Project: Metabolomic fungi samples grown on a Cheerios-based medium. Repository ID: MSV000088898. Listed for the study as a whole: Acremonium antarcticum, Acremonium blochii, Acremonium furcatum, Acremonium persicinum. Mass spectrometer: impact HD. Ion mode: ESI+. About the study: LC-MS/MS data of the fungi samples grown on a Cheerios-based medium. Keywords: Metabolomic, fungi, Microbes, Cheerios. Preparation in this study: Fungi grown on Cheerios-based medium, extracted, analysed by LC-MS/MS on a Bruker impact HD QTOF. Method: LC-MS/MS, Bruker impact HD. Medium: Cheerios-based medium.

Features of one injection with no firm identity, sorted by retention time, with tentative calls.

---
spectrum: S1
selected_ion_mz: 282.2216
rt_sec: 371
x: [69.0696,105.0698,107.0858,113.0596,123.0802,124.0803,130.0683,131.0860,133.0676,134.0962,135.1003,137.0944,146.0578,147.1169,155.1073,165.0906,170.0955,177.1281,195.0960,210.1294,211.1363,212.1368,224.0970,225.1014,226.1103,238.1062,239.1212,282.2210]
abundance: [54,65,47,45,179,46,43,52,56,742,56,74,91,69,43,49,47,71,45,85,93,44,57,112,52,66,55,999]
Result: Ion C20H28N+, likely [M+H]+ of C20H27N; structure open.
Chance of each structure for C20H27N [M+H]+: DBDPA, CC(C)(C)c1ccc(Nc2ccc(C(C)(C)C)cc2)cc1 15%; N-phenyl-4-(2,4,4-trimethylpentan-2-yl)aniline, CC(C)(C)CC(C)(C)c1ccc(Nc2ccccc2)cc1 10%; not listed 75%
Annotated peaks: 282.2210: precursor; 170.0955: C12H12N+; 147.1169: C11H15+; 134.0962: C9H12N+; 131.0860: C10H11+; 107.0858: C8H11+; 105.0698: C8H9+; 69.0696: C5H9+

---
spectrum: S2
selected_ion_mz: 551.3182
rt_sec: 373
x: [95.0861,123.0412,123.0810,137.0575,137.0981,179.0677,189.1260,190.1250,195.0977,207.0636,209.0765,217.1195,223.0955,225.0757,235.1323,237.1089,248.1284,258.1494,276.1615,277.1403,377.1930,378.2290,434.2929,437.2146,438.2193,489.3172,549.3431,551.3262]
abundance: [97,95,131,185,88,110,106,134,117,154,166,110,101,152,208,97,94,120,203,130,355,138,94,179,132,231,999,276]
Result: Unassigned.

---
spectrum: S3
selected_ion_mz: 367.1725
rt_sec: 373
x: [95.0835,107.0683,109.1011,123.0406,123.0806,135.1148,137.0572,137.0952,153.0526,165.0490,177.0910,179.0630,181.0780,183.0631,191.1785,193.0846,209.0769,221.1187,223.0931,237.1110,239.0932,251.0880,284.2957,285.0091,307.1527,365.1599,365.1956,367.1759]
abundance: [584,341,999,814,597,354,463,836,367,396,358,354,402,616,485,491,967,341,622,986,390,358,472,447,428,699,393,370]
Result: Best ion formula, uncertain: C17H28NaO7+.
Annotated peaks: 367.1759: precursor; 307.1527: C17H23O5+; 251.0880: C11H16NaO5+; 237.1110: C13H17O4+; 223.0931: C10H16NaO4+; 193.0846: C11H13O3+; 191.1785: C14H23+; 183.0631: C7H12NaO4+; 177.0910: C11H13O2+; 153.0526: C6H10NaO3+; 137.0952: C9H13O+; 137.0572: C6H10NaO2+; 109.1011: C8H13+

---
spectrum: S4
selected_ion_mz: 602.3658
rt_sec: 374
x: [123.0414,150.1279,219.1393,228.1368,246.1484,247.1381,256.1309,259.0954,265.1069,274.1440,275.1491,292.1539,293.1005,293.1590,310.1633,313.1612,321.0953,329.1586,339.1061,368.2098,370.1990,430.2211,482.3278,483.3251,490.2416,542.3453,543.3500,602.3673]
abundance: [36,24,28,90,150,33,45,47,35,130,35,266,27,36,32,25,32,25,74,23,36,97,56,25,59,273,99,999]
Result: Best ion formula, uncertain: C32H53NNaO8+.
Annotated peaks: 602.3673: precursor; 542.3453: C30H49NNaO6+; 490.2416: C24H37NNaO8+; 370.1990: C20H29NNaO4+; 339.1061: C16H19O8+; 329.1586: C16H25O7+; 321.0953: C16H17O7+; 313.1612: C14H26NaO6+; 310.1633: C16H24NO5+; 293.1005: C15H17O6+; 292.1539: C16H22NO4+; 274.1440: C16H20NO3+; 265.1069: C14H17O5+; 259.0954: C15H15O4+; 256.1309: C14H19NNaO2+; 246.1484: C15H20NO2+; 150.1279: C10H16N+

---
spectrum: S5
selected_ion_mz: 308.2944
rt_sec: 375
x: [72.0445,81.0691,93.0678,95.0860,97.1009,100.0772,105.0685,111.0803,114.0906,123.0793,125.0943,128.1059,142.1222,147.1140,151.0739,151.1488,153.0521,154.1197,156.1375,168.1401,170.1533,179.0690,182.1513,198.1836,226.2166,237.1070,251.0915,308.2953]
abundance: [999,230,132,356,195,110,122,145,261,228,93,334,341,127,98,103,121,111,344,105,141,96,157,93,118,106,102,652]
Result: Tentatively the lipid FA 18:2 amide of dimethylamine (C20H37NO, [M+H]+).
Annotated peaks: 308.2953: precursor; 226.2166: C14H28NO+; 170.1533: C10H20NO+; 156.1375: C9H18NO+; 151.1488: C11H19+; 142.1222: C8H16NO+; 128.1059: C7H14NO+; 114.0906: C6H12NO+; 111.0803: C7H11O+; 97.1009: C7H13+; 95.0860: C7H11+; 81.0691: C6H9+; 72.0445: C3H6NO+

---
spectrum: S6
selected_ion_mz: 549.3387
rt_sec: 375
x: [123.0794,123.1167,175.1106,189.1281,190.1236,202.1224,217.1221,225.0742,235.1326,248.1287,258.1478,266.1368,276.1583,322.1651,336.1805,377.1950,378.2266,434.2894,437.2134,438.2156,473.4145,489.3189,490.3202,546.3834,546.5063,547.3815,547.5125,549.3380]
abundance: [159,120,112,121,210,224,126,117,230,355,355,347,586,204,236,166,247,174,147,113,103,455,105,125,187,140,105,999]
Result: Fragments with one fitting formula: 123.1167 C9H15+.

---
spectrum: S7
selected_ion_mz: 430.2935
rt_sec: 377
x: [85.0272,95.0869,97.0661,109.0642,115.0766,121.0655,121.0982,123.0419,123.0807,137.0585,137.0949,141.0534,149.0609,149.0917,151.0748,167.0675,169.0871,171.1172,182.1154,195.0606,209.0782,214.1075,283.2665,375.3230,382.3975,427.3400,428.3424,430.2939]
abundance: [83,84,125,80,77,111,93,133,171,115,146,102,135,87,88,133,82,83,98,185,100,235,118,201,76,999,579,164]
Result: Best ion formula, uncertain: C26H40NO4+. This scan alone may not settle the call. Much of the strong signal is not assigned to this ion.

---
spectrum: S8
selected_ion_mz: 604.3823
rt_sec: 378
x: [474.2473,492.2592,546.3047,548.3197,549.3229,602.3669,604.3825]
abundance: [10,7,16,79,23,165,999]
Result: Candidate ion formulas, none certain: C34H54NO8+ (score 0.12, explains 81%). Precursor loses C4H8 to 548.3197.

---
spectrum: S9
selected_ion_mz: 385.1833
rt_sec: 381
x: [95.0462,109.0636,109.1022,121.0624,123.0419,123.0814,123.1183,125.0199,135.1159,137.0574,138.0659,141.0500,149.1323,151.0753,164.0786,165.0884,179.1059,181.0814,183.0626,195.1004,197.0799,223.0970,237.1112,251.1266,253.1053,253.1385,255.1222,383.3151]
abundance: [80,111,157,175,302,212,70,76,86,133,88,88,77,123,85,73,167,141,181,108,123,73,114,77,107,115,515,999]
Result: Fragments with one fitting formula: 151.0753 C9H11O2+, 149.1323 C11H17+, 138.0659 C6H8N3O+.

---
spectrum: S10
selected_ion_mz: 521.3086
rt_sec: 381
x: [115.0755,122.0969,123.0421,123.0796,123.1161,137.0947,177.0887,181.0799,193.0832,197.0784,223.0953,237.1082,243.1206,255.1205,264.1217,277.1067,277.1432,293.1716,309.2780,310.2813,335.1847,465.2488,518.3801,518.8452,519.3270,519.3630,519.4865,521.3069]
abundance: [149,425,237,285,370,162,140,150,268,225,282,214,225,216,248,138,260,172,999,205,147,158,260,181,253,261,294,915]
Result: Ion C27H46NaO8+, likely [M+Na]+ of C27H46O8; structure open. This scan alone may not settle the call.
Annotated peaks: 521.3069: precursor; 335.1847: C19H27O5+; 309.2780: C20H37O2+; 293.1716: C15H26NaO4+; 277.1432: C16H21O4+; 277.1067: C15H17O5+; 255.1205: C11H20NaO5+; 243.1206: C10H20NaO5+; 223.0953: C12H15O4+; 197.0784: C8H14NaO4+; 193.0832: C9H14NaO3+; 177.0887: C9H14NaO2+; 123.1161: C9H15+; 115.0755: C6H11O2+

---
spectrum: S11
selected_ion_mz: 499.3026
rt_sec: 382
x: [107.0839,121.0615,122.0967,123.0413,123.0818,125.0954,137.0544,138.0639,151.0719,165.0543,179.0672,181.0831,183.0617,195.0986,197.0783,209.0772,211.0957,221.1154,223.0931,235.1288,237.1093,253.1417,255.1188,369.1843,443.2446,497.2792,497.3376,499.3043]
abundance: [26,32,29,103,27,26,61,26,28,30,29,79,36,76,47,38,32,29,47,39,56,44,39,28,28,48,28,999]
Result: Best ion formula, uncertain: C28H44NaO6+.
Annotated peaks: 499.3043: precursor; 255.1188: C11H20NaO5+; 237.1093: C11H18NaO4+; 223.0931: C10H16NaO4+; 211.0957: C11H15O4+; 209.0772: C9H14NaO4+; 197.0783: C8H14NaO4+; 195.0986: C9H16NaO3+; 183.0617: C7H12NaO4+; 181.0831: C8H14NaO3+; 179.0672: C8H12NaO3+; 165.0543: C9H9O3+; 151.0719: C7H12NaO2+; 125.0954: C8H13O+; 121.0615: C6H10NaO+

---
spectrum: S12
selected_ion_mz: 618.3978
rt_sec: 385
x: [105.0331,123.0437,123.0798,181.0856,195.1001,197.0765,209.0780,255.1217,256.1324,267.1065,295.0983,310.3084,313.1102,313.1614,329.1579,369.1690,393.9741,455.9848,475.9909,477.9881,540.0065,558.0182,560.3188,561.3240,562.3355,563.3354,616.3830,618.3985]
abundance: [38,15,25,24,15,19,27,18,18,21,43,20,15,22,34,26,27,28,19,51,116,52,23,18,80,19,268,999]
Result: Precursor loses C4H8 to 562.3355.

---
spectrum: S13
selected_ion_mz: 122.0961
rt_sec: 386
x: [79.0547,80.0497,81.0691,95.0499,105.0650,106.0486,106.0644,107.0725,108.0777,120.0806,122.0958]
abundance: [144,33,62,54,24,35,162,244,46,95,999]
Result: Ion C8H12N+, likely [M+H]+ of C8H11N; structure open.
Chance of each structure for C8H11N [M+H]+: 2,4,6-Trimethylpyridine, Cc1cc(C)nc(C)c1 21%; 3,5-Xylidine, Cc1cc(C)cc(N)c1 4%; 2,3-Xylidine, Cc1cccc(N)c1C 3%; 2,4-Dimethylaniline, Cc1ccc(N)c(C)c1 3%; not listed 69%
Annotated peaks: 122.0958: precursor; 107.0725: C7H9N+•; 106.0644: C7H8N+; 81.0691: C6H9+; 80.0497: C5H6N+; 79.0547: C6H7+

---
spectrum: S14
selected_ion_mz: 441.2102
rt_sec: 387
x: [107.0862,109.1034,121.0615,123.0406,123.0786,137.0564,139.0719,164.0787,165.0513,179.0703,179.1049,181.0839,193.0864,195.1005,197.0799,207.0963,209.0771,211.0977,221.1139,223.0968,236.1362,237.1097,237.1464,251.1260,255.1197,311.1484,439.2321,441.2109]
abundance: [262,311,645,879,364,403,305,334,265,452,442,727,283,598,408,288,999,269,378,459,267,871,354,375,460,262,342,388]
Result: Ion C20H34NaO9+, likely [M+Na]+ of C20H34O9; structure open. This scan alone may not settle the call.
Annotated peaks: 441.2109: precursor; 311.1484: C16H23O6+; 255.1197: C11H20NaO5+; 237.1464: C12H22NaO3+; 237.1097: C11H18NaO4+; 223.0968: C12H15O4+; 221.1139: C11H18NaO3+; 209.0771: C9H14NaO4+; 197.0799: C10H13O4+; 195.1005: C11H15O3+; 193.0864: C11H13O3+; 181.0839: C8H14NaO3+; 179.1049: C9H16NaO2+; 179.0703: C10H11O3+; 165.0513: C7H10NaO3+; 139.0719: C6H12NaO2+; 137.0564: C6H10NaO2+; 121.0615: C6H10NaO+; 107.0862: C8H11+

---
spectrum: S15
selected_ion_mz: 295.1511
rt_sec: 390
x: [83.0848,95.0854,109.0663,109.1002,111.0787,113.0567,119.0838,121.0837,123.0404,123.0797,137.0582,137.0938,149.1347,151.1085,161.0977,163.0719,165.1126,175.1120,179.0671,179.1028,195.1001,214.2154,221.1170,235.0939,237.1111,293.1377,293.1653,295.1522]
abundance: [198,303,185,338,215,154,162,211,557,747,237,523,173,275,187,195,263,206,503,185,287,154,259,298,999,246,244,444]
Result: Fragments with one fitting formula: 95.0854 C7H11+, 83.0848 C6H11+.

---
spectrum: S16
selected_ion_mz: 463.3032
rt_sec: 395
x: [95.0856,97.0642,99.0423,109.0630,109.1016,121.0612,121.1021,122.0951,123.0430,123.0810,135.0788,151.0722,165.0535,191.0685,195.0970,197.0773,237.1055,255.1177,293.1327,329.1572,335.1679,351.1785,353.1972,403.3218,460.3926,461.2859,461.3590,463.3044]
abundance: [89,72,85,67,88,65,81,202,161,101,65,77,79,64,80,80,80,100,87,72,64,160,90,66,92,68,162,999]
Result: Best ion formula, uncertain: C25H44NaO6+. The call may need more than this one scan.

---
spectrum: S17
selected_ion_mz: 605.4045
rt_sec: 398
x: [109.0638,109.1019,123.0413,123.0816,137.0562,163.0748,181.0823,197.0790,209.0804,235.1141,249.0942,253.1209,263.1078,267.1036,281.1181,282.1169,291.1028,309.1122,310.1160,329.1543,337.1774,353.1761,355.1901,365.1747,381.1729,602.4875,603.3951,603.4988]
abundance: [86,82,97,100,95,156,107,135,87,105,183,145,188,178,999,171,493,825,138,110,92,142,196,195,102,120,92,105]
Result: Best ion formula, uncertain: C35H57O8+. This scan alone may not settle the call.

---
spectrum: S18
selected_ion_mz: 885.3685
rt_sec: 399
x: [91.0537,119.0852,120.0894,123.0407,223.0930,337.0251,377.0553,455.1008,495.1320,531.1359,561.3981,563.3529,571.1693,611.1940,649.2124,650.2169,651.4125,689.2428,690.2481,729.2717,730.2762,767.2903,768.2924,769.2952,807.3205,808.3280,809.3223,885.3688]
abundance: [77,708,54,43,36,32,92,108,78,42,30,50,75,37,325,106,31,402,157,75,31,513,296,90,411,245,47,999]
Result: Precursor loses C6H6 to 807.3205. Fragments with one fitting formula: 119.0852 C9H11+, 91.0537 C7H7+.

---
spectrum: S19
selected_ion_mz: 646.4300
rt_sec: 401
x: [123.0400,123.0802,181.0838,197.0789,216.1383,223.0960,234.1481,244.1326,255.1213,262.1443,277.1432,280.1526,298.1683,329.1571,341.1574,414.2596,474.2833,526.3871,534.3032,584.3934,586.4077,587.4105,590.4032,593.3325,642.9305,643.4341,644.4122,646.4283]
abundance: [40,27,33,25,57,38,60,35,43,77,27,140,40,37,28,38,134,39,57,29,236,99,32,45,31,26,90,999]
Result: Best ion formula, uncertain: C35H61NNaO8+.
Annotated peaks: 646.4283: precursor; 586.4077: C33H57NNaO6+; 534.3032: C27H45NNaO8+; 474.2833: C25H41NNaO6+; 414.2596: C23H37NNaO4+; 341.1574: C15H26NaO7+; 329.1571: C14H26NaO7+; 277.1432: C16H21O4+; 262.1443: C15H20NO3+; 255.1213: C13H19O5+; 244.1326: C15H18NO2+; 234.1481: C14H20NO2+; 223.0960: C12H15O4+; 216.1383: C14H18NO+; 197.0789: C8H14NaO4+; 181.0838: C8H14NaO3+
